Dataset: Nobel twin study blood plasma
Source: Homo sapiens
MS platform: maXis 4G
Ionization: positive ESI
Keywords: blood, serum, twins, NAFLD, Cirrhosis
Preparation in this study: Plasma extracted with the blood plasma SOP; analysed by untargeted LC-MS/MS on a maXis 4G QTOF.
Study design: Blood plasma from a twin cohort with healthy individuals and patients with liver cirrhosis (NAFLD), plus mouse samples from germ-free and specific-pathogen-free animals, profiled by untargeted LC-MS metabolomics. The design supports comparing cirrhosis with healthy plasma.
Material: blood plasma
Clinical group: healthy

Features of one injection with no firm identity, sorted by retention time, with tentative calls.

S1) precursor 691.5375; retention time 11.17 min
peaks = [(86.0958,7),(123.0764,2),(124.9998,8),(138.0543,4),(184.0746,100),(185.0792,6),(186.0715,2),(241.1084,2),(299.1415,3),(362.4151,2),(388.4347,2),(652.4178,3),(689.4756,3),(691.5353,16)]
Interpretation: Likely formula C37H75N2O7P ([M+H]+, ion C37H76N2O7P+).
Peaks: 86.0958 C5H12N+; 124.9998 C2H6O4P+; 184.0746 C5H15NO4P+; 691.5353 precursor

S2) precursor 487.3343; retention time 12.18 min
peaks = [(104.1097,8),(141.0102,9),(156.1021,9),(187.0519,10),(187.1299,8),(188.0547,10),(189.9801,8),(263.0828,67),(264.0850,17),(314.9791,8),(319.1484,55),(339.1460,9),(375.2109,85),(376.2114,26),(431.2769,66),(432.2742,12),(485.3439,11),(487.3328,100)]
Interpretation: Ion formula probably C30H48O3P+. Likely class: Benzene and substituted derivatives.
Peaks: 187.0519 C8H12O3P+; 263.0828 C14H16O3P+; 319.1484 C18H24O3P+; 375.2109 C22H32O3P+; 487.3328 precursor

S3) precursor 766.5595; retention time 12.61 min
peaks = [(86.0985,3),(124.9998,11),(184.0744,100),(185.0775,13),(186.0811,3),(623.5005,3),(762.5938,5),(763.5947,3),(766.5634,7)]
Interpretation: Likely formula C40H80NO10P ([M+H]+, ion C40H81NO10P+). Likely class: Glycerophospholipids.
Peaks: 124.9998 C2H6O4P+; 184.0744 C5H15NO4P+; 766.5634 precursor

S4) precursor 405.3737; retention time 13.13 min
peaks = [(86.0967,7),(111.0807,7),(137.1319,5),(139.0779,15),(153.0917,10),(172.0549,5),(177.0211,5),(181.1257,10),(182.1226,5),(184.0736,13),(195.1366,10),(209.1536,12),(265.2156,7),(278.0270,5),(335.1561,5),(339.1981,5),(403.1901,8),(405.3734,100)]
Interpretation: Fragments with one fitting formula: 86.0967 C5H12N+.

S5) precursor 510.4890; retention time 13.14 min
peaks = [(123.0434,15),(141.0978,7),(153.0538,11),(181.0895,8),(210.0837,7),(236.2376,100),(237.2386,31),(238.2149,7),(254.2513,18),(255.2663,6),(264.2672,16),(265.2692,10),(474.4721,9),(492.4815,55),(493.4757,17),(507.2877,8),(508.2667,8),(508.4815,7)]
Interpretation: Probably Cer 32:1;O2, C32H63NO3, as [M+H]+.
Peaks: 236.2376 C16H30N+; 474.4721 C32H60NO+ (2 H2O lost); 492.4815 C32H62NO2+ (H2O lost)

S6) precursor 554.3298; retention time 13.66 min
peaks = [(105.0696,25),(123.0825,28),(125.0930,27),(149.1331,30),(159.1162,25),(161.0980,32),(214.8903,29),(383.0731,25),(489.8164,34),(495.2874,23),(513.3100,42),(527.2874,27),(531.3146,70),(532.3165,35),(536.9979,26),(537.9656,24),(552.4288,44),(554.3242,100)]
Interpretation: Fragments with one fitting formula: 149.1331 C11H17+, 105.0696 C8H9+.

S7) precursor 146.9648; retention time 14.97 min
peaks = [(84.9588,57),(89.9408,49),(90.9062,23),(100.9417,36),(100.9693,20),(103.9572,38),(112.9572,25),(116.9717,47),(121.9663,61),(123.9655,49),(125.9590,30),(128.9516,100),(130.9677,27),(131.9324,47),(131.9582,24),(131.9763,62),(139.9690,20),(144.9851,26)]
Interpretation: Likely inorganic or metal-containing ion.

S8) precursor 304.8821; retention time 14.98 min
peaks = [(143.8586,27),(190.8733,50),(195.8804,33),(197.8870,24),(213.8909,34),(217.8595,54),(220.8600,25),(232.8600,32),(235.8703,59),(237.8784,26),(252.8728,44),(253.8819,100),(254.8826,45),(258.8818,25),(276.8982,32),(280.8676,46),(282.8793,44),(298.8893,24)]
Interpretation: Likely inorganic or metal-containing ion.

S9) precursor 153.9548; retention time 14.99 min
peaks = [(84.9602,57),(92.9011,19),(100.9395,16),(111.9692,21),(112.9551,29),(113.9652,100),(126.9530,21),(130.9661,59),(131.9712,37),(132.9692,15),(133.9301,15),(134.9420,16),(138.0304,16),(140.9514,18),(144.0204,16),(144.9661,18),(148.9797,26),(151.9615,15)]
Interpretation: Likely inorganic or metal-containing ion.

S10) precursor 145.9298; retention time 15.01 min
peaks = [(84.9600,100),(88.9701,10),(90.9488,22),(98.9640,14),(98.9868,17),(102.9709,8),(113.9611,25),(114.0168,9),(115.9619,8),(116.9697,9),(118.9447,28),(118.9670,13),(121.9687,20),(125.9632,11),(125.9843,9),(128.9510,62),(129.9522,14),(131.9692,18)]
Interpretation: Likely inorganic or metal-containing ion.
